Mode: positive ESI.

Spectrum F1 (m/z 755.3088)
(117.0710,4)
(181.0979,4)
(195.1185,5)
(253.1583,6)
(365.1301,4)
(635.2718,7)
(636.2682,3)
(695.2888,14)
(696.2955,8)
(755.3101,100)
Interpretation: Best ion formula, uncertain: C34H52NaO17+. A better scan would help confirm this. RT = 4.8 min

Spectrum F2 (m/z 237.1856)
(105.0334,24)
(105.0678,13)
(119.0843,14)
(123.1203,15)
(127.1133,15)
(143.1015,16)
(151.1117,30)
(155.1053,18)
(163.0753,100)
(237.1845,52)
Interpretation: The ion is C15H25O2+. A better scan would help confirm this. RT = 4.6 min

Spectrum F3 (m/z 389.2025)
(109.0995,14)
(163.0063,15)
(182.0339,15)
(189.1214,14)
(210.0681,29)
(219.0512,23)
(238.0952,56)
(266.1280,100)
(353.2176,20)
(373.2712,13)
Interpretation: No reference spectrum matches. No confident formula. RT = 4.7 min

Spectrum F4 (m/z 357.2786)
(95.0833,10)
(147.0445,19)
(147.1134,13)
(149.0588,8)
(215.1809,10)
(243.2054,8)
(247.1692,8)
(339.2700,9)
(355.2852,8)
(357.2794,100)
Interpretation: Best ion formula, uncertain: C24H37O2+. RT = 4.9 min

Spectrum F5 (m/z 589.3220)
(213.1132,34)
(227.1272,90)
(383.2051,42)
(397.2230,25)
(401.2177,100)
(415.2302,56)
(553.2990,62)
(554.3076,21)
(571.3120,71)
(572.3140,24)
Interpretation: Best ion formula, uncertain: C29H49O12+. RT = 4.9 min

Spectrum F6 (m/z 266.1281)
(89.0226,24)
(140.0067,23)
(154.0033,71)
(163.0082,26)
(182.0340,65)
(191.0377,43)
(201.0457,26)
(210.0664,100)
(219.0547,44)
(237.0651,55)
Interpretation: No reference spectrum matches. No confident formula. Losses from the precursor: C4H8 to 210.0664. RT = 4.7 min

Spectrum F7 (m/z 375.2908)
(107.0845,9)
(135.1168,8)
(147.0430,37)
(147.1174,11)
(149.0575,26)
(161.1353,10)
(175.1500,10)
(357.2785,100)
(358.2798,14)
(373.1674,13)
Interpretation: The ion is C24H39O3+. A better scan would help confirm this. RT = 4.9 min

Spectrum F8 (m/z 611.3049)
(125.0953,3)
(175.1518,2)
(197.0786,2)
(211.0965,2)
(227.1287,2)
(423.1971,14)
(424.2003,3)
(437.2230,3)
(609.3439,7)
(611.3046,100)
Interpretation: The ion is C29H48NaO12+. A better scan would help confirm this. RT = 4.9 min

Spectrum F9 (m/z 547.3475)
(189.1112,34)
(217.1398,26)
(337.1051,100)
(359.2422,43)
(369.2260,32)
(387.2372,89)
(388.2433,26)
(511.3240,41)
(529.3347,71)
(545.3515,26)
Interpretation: Best ion formula, uncertain: C28H51O10+. A better scan would help confirm this. RT = 4.9 min

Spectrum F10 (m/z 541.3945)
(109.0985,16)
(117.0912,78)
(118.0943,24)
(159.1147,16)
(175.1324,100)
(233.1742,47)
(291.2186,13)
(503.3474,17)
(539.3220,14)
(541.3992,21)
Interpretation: [M+H]+ of C27H56O10, probably PPG (9), CC(O)COC(C)COC(C)COC(C)COC(C)COC(C)COC(C)COC(C)COC(C)CO. RT = 4.6 min

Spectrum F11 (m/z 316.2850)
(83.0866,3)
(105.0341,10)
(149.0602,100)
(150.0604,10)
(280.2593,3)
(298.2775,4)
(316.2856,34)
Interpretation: Best ion formula, uncertain: C18H38NO3+. A better scan would help confirm this. RT = 5.0 min

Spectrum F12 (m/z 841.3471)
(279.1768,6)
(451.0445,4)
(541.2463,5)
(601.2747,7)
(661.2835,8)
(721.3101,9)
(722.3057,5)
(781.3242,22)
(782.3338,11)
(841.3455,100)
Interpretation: Best ion formula, uncertain: C38H58NaO19+. A better scan would help confirm this. RT = 5.0 min

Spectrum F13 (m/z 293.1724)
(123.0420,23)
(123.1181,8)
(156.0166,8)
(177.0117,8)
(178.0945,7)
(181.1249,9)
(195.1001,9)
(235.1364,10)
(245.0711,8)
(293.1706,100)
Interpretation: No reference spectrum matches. No confident formula. RT = 4.6 min

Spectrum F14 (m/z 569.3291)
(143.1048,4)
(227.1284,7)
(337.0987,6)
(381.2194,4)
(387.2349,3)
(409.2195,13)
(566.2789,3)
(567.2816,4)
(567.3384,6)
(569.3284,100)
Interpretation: Best ion formula, uncertain: C28H50NaO10+. Another ion of the same compound would help confirm this. RT = 4.9 min

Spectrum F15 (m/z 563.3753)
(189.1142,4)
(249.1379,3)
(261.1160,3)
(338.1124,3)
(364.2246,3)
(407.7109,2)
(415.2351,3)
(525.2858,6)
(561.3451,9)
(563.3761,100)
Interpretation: Best ion formula, uncertain: C27H56NaO10+. Another ion of the same compound would help confirm this. RT = 4.6 min

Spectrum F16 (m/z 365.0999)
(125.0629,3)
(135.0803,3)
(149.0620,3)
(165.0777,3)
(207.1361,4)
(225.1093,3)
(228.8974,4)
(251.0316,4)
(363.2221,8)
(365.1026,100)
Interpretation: Best ion formula, uncertain: C19H18NaO6+. A better scan would help confirm this. RT = 5.0 min

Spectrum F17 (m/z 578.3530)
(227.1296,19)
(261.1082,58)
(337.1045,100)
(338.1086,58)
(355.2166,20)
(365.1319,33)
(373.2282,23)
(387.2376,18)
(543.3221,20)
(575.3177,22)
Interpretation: Best ion formula, uncertain: C28H52NO11+. Another ion of the same compound would help confirm this. RT = 4.8 min

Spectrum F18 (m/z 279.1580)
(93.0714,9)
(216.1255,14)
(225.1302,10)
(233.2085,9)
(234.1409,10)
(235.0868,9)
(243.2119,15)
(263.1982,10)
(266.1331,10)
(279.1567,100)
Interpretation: Best ion formula, uncertain: C14H24NaO4+. A better scan would help confirm this. RT = 4.8 min

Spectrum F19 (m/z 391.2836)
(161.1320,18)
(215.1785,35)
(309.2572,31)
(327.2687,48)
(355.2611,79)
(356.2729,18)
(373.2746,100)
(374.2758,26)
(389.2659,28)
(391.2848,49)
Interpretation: The ion is C24H39O4+. A better scan would help confirm this. RT = 4.8 min

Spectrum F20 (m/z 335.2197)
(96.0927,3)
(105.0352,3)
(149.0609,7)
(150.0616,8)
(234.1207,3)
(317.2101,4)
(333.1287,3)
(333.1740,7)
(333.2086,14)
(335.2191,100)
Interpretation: Best ion formula, uncertain: C18H32NaO4+. A better scan would help confirm this. RT = 4.7 min

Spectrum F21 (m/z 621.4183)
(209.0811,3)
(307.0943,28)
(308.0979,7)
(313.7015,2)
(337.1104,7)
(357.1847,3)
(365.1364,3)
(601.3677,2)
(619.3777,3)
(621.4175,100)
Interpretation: The ion is C30H62NaO11+. Another ion of the same compound would help confirm this. RT = 4.9 min

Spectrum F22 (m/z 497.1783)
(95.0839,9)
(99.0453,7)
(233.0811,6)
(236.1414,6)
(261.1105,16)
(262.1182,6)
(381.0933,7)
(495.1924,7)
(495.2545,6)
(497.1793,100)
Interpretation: Best ion formula, uncertain: C25H30NaO9+. RT = 4.8 min

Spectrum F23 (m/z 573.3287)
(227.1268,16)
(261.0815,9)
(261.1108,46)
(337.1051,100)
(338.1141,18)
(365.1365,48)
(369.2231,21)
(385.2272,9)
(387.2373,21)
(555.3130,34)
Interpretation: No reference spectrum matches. No confident formula. RT = 4.9 min

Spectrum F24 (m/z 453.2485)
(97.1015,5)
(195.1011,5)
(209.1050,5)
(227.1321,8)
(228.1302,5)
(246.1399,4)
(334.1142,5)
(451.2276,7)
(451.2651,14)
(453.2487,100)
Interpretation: Best ion formula, uncertain: C24H37O8+. Another ion of the same compound would help confirm this. RT = 4.6 min

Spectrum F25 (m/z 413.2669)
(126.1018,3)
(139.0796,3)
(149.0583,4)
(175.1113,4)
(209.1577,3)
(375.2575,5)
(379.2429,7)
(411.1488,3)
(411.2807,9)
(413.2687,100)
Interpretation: Best ion formula, uncertain: C24H38NaO4+. A better scan would help confirm this. RT = 4.8 min

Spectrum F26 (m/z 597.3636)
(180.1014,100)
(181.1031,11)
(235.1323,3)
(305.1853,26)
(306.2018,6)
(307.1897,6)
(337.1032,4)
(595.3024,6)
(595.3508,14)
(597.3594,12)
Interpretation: [M+H]+ of C33H48N4O6; best candidate, uncertain: Stercobilinogen, CCC1C(=O)NC(Cc2[nH]c(Cc3[nH]c(CC4NC(=O)C(C)C4CC)c(C)c3CCC(=O)O)c(CCC(=O)O)c2C)C1C. Likely class: Tetrapyrroles and derivatives. RT = 4.7 min.
Structure candidates for C33H48N4O6 [M+H]+, most likely first: 0.67 Stercobilinogen, CCC1C(=O)NC(Cc2[nH]c(Cc3[nH]c(CC4NC(=O)C(C)C4CC)c(C)c3CCC(=O)O)c(CCC(=O)O)c2C)C1C; 0.33 not listed

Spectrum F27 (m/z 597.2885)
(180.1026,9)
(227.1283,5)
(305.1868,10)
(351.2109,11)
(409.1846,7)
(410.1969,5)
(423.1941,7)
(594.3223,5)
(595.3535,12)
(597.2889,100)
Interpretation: The ion is C28H46NaO12+. Another ion of the same compound would help confirm this. RT = 4.7 min

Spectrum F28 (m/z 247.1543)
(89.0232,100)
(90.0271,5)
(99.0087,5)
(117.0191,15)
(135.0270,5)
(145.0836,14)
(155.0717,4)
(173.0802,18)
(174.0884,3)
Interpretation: Likely formula C12H22O5 ([M+H]+, ion C12H23O5+). A better scan would help confirm this. RT = 4.7 min.
Structure candidates for C12H22O5 [M+H]+, most likely first: 0.17 dibutyl (s)-malate, CCCCOC(=O)CC(O)C(=O)OCCCC; 0.05 butyl 2-(2-butoxy-2-oxoethoxy)acetate, CCCCOC(=O)COCC(=O)OCCCC; 0.78 not listed

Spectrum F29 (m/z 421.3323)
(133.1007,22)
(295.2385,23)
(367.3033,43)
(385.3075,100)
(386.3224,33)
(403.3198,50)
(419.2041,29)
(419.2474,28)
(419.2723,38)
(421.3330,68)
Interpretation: The ion is C26H45O4+. A better scan would help confirm this. RT = 4.8 min

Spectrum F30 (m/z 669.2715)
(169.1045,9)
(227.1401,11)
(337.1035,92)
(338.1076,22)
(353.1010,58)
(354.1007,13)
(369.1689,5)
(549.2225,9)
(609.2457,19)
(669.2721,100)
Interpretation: Best ion formula, uncertain: C30H46NaO15+. A better scan would help confirm this. RT = 4.6 min

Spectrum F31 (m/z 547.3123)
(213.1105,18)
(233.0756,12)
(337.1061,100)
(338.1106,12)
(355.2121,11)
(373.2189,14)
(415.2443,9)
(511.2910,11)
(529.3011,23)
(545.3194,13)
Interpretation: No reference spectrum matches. No confident formula. Losses from the precursor: H2O to 529.3011, 2 H2O to 511.2910. RT = 4.6 min

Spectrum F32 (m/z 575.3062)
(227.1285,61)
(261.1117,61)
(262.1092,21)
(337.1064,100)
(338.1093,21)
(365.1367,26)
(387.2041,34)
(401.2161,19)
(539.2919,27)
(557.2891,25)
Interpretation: Best ion formula, uncertain: C28H47O12+. A better scan would help confirm this. RT = 4.7 min

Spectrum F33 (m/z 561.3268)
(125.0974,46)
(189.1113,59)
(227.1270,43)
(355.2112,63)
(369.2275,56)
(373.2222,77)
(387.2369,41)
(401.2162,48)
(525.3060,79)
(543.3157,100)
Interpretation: Best ion formula, uncertain: C28H49O11+. RT = 4.8 min

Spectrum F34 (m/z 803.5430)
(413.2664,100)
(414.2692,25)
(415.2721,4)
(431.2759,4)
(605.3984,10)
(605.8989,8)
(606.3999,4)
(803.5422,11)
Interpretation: The ion is C48H76NaO8+. A better scan would help confirm this. RT = 4.9 min

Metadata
Sample origin: Homo sapiens
Instrument: maXis
Study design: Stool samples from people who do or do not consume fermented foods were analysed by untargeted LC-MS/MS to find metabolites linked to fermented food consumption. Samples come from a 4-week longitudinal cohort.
Sample metadata: material: feces
Dataset: Danone fermentation study
